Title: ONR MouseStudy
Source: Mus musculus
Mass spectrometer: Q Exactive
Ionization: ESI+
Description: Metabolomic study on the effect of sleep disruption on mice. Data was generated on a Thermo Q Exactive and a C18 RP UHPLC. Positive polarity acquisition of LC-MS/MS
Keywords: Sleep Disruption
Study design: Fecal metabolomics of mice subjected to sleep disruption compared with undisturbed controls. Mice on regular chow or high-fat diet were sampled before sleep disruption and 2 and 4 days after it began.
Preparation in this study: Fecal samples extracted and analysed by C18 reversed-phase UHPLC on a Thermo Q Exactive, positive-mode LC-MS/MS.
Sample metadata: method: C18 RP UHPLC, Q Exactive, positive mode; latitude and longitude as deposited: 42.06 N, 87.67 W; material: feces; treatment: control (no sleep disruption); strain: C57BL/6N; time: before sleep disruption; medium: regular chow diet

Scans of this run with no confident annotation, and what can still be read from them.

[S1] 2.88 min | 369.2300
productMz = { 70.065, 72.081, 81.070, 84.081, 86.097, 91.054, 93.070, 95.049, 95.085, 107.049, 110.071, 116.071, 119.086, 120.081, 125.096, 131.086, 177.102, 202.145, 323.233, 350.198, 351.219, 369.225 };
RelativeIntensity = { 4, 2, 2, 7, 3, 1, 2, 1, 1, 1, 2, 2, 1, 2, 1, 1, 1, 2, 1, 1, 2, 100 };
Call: Mass differences fit H2O to 351.219. Fragments with one fitting formula: 131.086 C10H11+, 120.081 C8H10N+, 119.086 C9H11+, 116.071 C5H10NO2+, 95.085 C7H11+, 93.070 C7H9+, 91.054 C7H7+, 86.097 C5H12N+, 84.081 C5H10N+, 81.070 C6H9+, 72.081 C4H10N+, 70.065 C4H8N+. Candidate ion formulas, none certain: C19H34N2O3P+, score 0.15. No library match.

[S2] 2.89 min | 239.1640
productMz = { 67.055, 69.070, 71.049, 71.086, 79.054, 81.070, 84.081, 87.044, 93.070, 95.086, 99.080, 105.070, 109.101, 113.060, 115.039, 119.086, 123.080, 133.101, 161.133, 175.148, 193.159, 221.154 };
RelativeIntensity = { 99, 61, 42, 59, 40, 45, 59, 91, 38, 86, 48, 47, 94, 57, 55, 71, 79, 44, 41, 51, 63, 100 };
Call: Mass differences fit H2O to 221.154, CH2O2 to 193.159, CH2O2 + H2O to 175.148. Fragments with one fitting formula: 161.133 C12H17+, 119.086 C9H11+, 115.039 C5H7O3+, 109.101 C8H13+, 105.070 C8H9+, 95.086 C7H11+, 93.070 C7H9+, 87.044 C4H7O2+, 81.070 C6H9+, 79.054 C6H7+, 71.086 C5H11+, 71.049 C4H7O+, 69.070 C5H9+, 67.055 C5H7+. No confident formula. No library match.

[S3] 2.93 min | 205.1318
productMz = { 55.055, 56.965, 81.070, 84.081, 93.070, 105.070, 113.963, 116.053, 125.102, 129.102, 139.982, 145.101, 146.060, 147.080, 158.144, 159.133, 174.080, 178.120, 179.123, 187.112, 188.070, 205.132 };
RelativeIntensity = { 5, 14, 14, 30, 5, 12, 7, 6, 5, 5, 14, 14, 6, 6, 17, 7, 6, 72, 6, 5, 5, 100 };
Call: Composition C10H18N2NaO+; not identified further. A better scan would help confirm this. Estimated probability 0.92.
Peak formulas, by exact mass: 55.055 = C4H7+ (C6H11N2NaO lost) | 81.070 = C6H9+ (C4H9N2NaO lost) | 84.081 = C5H10N+ (C5H8NNaO lost) | 93.070 = C7H9+ (C3H9N2NaO lost) | 105.070 = C8H9+ (C2H9N2NaO lost) | 129.102 = C6H13N2O+ (C4H5Na lost) | 178.120 = C9H17NNaO+ (HCN lost) | 205.132 = precursor

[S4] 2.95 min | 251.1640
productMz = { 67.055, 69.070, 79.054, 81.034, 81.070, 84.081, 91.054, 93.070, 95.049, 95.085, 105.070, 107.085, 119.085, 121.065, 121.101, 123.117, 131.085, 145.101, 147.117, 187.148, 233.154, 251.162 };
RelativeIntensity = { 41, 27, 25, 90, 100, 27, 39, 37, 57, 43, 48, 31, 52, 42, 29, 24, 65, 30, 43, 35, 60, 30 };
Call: Mass differences fit H2O to 233.154, CH2O2 + H2O to 187.148. Fragments with one fitting formula: 147.117 C11H15+, 145.101 C11H13+, 131.085 C10H11+, 123.117 C9H15+, 119.085 C9H11+, 107.085 C8H11+, 105.070 C8H9+, 95.085 C7H11+, 93.070 C7H9+, 91.054 C7H7+, 84.081 C5H10N+, 81.070 C6H9+, 79.054 C6H7+, 69.070 C5H9+, 67.055 C5H7+. No confident formula. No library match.

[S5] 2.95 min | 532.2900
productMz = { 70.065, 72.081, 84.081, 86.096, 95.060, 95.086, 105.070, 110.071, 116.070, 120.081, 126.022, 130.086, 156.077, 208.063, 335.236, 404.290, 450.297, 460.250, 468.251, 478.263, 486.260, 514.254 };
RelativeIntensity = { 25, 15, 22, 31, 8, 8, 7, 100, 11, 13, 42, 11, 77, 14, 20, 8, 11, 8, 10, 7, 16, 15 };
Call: Ion C26H46NO8S+, likely [M+H]+ of C26H45NO8S; structure open. A better scan would help confirm this. Estimated probability 0.81.
Ranked candidates for C26H45NO8S [M+H]+: CC(CCC(=O)NCCS(=O)(=O)O)C1CCC2(O)C3C(O)CC4CC(O)CC(O)C4(C)C3CCC12C (0.04) | CC(CCC(=O)NCCS(=O)(=O)O)C1CCC2C3C(O)C(O)C4CC(O)CCC4(C)C3CC(O)C12C (in silico) (0.03) | CC(CCC(=O)NCCS(=O)(=O)O)C1C(O)CC2C3C(O)C(O)C4CC(O)CCC4(C)C3CCC21C (in silico) (0.03) | something else (0.90)
Peak formulas, by exact mass: 70.065 = C4H8N+ | 72.081 = C4H10N+ | 84.081 = C5H10N+ | 86.096 = C5H12N+ | 95.086 = C7H11+ | 105.070 = C8H9+ | 116.070 = C5H10NO2+ | 120.081 = C8H10N+ | 126.022 = C2H8NO3S+ | 130.086 = C6H12NO2+ | 208.063 = C7H14NO4S+ | 335.236 = C24H31O+ (C2H15NO7S lost) | 450.297 = C26H42O6+• | 460.250 = C26H38NO4S+ (H8O4 lost) | 478.263 = C26H40NO5S+ (3 H2O lost)

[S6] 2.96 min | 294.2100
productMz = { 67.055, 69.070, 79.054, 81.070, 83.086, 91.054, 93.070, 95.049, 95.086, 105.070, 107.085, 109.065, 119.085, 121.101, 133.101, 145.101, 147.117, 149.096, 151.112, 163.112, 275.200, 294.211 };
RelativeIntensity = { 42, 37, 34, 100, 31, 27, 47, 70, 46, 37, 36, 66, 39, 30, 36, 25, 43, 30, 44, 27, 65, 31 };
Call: Fragments with one fitting formula: 93.070 C7H9+, 91.054 C7H7+, 83.086 C6H11+, 81.070 C6H9+, 79.054 C6H7+, 69.070 C5H9+, 67.055 C5H7+. No confident formula. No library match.

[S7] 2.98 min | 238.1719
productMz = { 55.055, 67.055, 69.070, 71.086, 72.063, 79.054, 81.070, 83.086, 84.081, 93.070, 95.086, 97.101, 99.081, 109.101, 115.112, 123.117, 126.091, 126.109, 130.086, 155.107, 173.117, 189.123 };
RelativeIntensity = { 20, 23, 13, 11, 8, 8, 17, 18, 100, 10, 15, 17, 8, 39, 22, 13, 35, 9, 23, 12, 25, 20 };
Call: No confident formula. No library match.

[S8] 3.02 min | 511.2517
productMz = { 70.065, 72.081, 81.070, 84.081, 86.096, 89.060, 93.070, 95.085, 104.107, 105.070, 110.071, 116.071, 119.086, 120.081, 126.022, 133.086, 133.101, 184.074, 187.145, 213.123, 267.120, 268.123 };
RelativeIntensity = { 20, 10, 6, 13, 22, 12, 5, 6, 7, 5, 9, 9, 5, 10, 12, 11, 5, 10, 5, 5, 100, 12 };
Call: Fragments with one fitting formula: 120.081 C8H10N+, 116.071 C5H10NO2+, 104.107 C5H14NO+, 95.085 C7H11+, 93.070 C7H9+, 89.060 C4H9O2+, 86.096 C5H12N+, 84.081 C5H10N+, 81.070 C6H9+, 72.081 C4H10N+, 70.065 C4H8N+. No confident formula. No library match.

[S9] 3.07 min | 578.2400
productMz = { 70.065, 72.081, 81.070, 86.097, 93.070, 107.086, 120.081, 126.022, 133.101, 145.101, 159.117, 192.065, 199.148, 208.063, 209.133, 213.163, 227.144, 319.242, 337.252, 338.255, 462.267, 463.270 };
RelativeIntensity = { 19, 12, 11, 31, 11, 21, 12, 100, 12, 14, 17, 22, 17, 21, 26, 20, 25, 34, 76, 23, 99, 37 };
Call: Tentatively 3-Sulfocholyltaurine, CC(CCC(=O)NCCS(=O)(=O)O)C1CCC2C3C(O)CC4CC(OS(=O)(=O)O)CCC4(C)C3CC(O)C12C or a related isomer (C26H45NO10S2, [M+H-H2O]+). Class: Steroids and steroid derivatives. Estimated probability 0.52.
Ranked candidates: 3-Sulfocholyltaurine, CC(CCC(=O)NCCS(=O)(=O)O)C1CCC2C3C(O)CC4CC(OS(=O)(=O)O)CCC4(C)C3CC(O)C12C as [M+H-H2O]+ (0.20) | CC(CCC(=O)NCCS(=O)(=O)O)C1CCC2C3C(OS(=O)(=O)O)CC4CC(O)CCC4(C)C3CC(O)C12C as [M+H-H2O]+ (0.07) | CC(CCC(=O)NCCS(=O)(=O)O)C1CCC2C3C(O)C=C4CC(OS(=O)(=O)O)CCC4(C)C3CCC12C as [M+H]+ (0.06) | something else (0.67)
Peak formulas, by exact mass: 70.065 = C4H8N+ | 72.081 = C4H10N+ | 81.070 = C6H9+ | 86.097 = C5H12N+ | 93.070 = C7H9+ | 107.086 = C8H11+ | 120.081 = C8H10N+ | 126.022 = C2H8NO3S+ | 145.101 = C11H13+ | 159.117 = C12H15+ | 192.065 = C10H10NO3+ | 199.148 = C15H19+ | 208.063 = C7H14NO4S+ | 209.133 = C16H17+ | 213.163 = C16H21+ | 227.144 = C16H19O+ | 319.242 = C24H31+ | 337.252 = C24H33O+ | 462.267 = C22H40NO9+ (C4H4S2 lost)

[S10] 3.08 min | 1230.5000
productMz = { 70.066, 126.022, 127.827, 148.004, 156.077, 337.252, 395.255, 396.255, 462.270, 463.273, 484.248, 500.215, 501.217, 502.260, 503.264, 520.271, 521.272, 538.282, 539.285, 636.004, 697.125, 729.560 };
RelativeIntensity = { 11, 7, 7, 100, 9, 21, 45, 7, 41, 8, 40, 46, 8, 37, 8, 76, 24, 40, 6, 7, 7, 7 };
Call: Fragments with one fitting formula: 70.066 C4H8N+. No confident formula. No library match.

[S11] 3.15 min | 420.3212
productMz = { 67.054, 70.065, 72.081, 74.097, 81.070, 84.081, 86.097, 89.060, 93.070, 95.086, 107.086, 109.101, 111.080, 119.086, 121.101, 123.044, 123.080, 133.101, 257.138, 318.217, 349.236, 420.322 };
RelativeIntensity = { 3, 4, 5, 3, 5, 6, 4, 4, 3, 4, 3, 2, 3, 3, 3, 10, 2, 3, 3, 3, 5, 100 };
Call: Fragments with one fitting formula: 119.086 C9H11+, 109.101 C8H13+, 107.086 C8H11+, 95.086 C7H11+, 93.070 C7H9+, 89.060 C4H9O2+, 86.097 C5H12N+, 84.081 C5H10N+, 81.070 C6H9+, 74.097 C4H12N+, 72.081 C4H10N+, 70.065 C4H8N+, 67.054 C5H7+. No confident formula. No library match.

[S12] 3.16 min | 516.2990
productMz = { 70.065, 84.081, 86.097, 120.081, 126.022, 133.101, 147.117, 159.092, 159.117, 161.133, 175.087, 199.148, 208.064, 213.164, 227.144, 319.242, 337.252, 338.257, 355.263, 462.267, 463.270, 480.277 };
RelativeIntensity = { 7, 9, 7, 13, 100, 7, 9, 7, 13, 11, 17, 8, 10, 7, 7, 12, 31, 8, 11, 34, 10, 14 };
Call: Likely taurohyocholic acid, CC(CCC(=O)NCCS(=O)(=O)O)C1CCC2C3C(O)C(O)C4CC(O)CCC4(C)C3CCC12C or a close isomer (C26H45NO7S, [M+H]+). Estimated probability 0.72.
Ranked candidates for C26H45NO7S [M+H]+: taurohyocholic acid, CC(CCC(=O)NCCS(=O)(=O)O)C1CCC2C3C(O)C(O)C4CC(O)CCC4(C)C3CCC12C (0.29) | CC(CCC(=O)NCCS(=O)(=O)O)C1CCC2C3(O)CCC4CC(O)CCC4(C)C3CC(O)C12C (0.12) | CC(CCC(=O)NCCS(=O)(=O)O)C1CCC2C3C(O)CC4CC(O)CCC4(C)C3(O)CCC12C (0.04) | something else (0.55)
Peak formulas, by exact mass: 70.065 = C4H8N+ | 84.081 = C5H10N+ | 86.097 = C5H12N+ | 120.081 = C8H10N+ | 126.022 = C2H8NO3S+ | 147.117 = C11H15+ | 159.117 = C12H15+ | 161.133 = C12H17+ | 199.148 = C15H19+ | 208.064 = C7H14NO4S+ | 213.164 = C16H21+ | 227.144 = C16H19O+ | 319.242 = C24H31+ (C2H15NO7S lost) | 337.252 = C24H33O+ (C2H13NO6S lost) | 355.263 = C24H35O2+ (C2H11NO5S lost) | 462.267 = C26H40NO4S+ (3 H2O lost) | 480.277 = C26H42NO5S+ (2 H2O lost)

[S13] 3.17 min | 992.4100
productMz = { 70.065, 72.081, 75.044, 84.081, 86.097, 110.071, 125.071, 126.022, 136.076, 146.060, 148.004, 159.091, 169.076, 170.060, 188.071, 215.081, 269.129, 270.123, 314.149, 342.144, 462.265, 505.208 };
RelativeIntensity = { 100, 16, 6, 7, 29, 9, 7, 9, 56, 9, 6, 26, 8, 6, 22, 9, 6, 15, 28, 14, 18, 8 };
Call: Likely Legumenin, CC(C)C1NC(=O)C2NC(=O)C(Cc3ccc(O)cc3)NC(=O)C3CCCN3C(=O)C3CC(Oc4ccc(cc4)CC(NC1=O)C(=O)NC(C(C)O)C(=O)NC(C(=O)O)Cc1cn2c2ccccc12)C(=O)N3 or a close isomer (C50H57N9O13, [M+H]+). Estimated probability 0.89.
Ranked candidates for C50H57N9O13 [M+H]+: Legumenin, CC(C)C1NC(=O)C2NC(=O)C(Cc3ccc(O)cc3)NC(=O)C3CCCN3C(=O)C3CC(Oc4ccc(cc4)CC(NC1=O)C(=O)NC(C(C)O)C(=O)NC(C(=O)O)Cc1cn2c2ccccc12)C(=O)N3 (0.38) | something else (0.62)
Peak formulas, by exact mass: 70.065 = C4H8N+ | 72.081 = C4H10N+ | 75.044 = C3H7O2+ | 84.081 = C5H10N+ | 86.097 = C5H12N+ | 110.071 = C5H8N3+ | 125.071 = C6H9N2O+ | 136.076 = C8H10NO+ | 146.060 = C9H8NO+ | 159.091 = C10H11N2+ | 169.076 = C11H9N2+ | 170.060 = C11H8NO+ | 188.071 = C11H10NO2+ | 215.081 = C12H11N2O2+ | 269.129 = C16H17N2O2+ | 270.123 = C15H16N3O2+

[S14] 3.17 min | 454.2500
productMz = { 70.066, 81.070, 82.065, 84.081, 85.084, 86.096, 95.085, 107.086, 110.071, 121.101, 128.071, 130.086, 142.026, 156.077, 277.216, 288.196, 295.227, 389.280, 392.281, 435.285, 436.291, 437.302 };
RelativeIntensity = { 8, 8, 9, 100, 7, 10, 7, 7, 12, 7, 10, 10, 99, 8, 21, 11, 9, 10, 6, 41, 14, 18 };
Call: Fragments with one fitting formula: 107.086 C8H11+, 95.085 C7H11+, 86.096 C5H12N+, 84.081 C5H10N+, 82.065 C5H8N+, 81.070 C6H9+, 70.066 C4H8N+. No confident formula. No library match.

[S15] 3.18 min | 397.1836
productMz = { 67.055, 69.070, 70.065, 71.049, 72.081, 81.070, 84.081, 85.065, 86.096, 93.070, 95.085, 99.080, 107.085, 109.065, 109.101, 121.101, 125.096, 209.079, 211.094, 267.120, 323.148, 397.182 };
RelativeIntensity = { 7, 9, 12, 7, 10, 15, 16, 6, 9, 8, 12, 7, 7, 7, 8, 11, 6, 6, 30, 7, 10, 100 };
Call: Fragments with one fitting formula: 109.101 C8H13+, 107.085 C8H11+, 95.085 C7H11+, 93.070 C7H9+, 86.096 C5H12N+, 84.081 C5H10N+, 81.070 C6H9+, 72.081 C4H10N+, 71.049 C4H7O+, 70.065 C4H8N+, 69.070 C5H9+, 67.055 C5H7+. No confident formula. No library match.

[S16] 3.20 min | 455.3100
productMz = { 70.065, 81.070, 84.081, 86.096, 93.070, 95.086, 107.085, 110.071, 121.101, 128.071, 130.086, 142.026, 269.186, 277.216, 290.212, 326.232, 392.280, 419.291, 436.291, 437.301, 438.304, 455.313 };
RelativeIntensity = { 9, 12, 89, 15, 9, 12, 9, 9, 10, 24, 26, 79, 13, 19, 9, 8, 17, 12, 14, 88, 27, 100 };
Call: Mass differences fit H2O to 437.301, 2 H2O to 419.291. Fragments with one fitting formula: 107.085 C8H11+, 95.086 C7H11+, 93.070 C7H9+, 86.096 C5H12N+, 84.081 C5H10N+, 81.070 C6H9+, 70.065 C4H8N+. No confident formula. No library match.

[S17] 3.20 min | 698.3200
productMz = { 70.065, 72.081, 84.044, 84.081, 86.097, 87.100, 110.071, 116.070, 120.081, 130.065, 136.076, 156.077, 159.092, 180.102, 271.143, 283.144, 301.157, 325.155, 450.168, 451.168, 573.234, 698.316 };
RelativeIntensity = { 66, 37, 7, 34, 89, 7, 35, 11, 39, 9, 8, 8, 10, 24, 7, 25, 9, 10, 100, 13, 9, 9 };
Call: Ion C35H48N5O8S+, likely [M+H]+ of C35H47N5O8S; structure open. A better scan would help confirm this. Estimated probability 0.78.
Peak formulas, by exact mass: 70.065 = C4H8N+ | 72.081 = C4H10N+ | 84.044 = C4H6NO+ | 84.081 = C5H10N+ | 86.097 = C5H12N+ | 110.071 = C5H8N3+ | 116.070 = C5H10NO2+ | 120.081 = C8H10N+ | 130.065 = C9H8N+ | 136.076 = C8H10NO+ | 156.077 = C6H10N3O2+ | 159.092 = C10H11N2+ | 180.102 = C10H14NO2+ | 451.168 = C25H27N2O4S+ | 698.316 = precursor

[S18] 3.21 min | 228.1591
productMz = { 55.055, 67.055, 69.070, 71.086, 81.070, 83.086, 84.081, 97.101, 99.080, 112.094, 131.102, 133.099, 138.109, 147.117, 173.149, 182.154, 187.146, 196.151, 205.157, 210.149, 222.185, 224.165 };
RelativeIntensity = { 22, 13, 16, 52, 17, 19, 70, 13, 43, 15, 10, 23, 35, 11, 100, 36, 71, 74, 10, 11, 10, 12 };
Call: Ion C12H22NO3+, likely [M+H]+ of C12H21NO3; structure open. Some main peaks are unassigned, so the spectrum may be mixed.

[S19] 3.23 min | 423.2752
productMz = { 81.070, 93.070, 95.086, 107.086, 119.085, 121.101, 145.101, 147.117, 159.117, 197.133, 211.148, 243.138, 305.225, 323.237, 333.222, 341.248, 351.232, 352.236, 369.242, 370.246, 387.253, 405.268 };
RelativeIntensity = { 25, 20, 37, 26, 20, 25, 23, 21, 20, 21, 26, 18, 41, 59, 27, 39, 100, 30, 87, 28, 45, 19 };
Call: Mass differences fit 2 H2O to 387.253, 3 H2O to 369.242. Fragments with one fitting formula: 159.117 C12H15+, 147.117 C11H15+, 145.101 C11H13+, 119.085 C9H11+, 107.086 C8H11+, 95.086 C7H11+, 93.070 C7H9+, 81.070 C6H9+. Candidate ion formulas, none certain: C25H35N4O2+, score 0.18. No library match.

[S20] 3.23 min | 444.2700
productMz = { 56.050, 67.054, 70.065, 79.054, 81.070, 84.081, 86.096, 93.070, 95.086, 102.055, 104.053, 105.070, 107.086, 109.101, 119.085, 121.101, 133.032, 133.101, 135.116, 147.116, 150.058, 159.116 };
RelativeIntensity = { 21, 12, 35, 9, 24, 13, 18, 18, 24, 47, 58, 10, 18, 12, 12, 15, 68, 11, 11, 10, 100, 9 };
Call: Fragments with one fitting formula: 147.116 C11H15+, 135.116 C10H15+, 119.085 C9H11+, 109.101 C8H13+, 107.086 C8H11+, 105.070 C8H9+, 102.055 C4H8NO2+, 95.086 C7H11+, 93.070 C7H9+, 86.096 C5H12N+, 84.081 C5H10N+, 81.070 C6H9+, 79.054 C6H7+, 70.065 C4H8N+, 67.054 C5H7+, 56.050 C3H6N+. No confident formula. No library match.

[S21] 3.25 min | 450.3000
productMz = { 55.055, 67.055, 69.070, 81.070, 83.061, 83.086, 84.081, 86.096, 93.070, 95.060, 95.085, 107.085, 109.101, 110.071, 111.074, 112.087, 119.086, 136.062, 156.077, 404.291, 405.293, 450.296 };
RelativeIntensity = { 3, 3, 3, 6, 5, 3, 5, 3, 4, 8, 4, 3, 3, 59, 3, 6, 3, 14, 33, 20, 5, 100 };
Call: Fragments with one fitting formula: 107.085 C8H11+, 95.085 C7H11+, 95.060 C5H7N2+, 93.070 C7H9+, 86.096 C5H12N+, 84.081 C5H10N+, 83.086 C6H11+, 83.061 C4H7N2+, 81.070 C6H9+. No confident formula. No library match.

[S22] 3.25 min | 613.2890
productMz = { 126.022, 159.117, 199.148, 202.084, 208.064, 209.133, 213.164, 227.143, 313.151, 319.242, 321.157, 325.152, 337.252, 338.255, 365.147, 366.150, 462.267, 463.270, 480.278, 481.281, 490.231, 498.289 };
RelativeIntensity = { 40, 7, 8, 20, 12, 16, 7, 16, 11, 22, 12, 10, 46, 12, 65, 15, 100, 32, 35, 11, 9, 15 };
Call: Fragments with one fitting formula: 159.117 C12H15+. No confident formula. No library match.
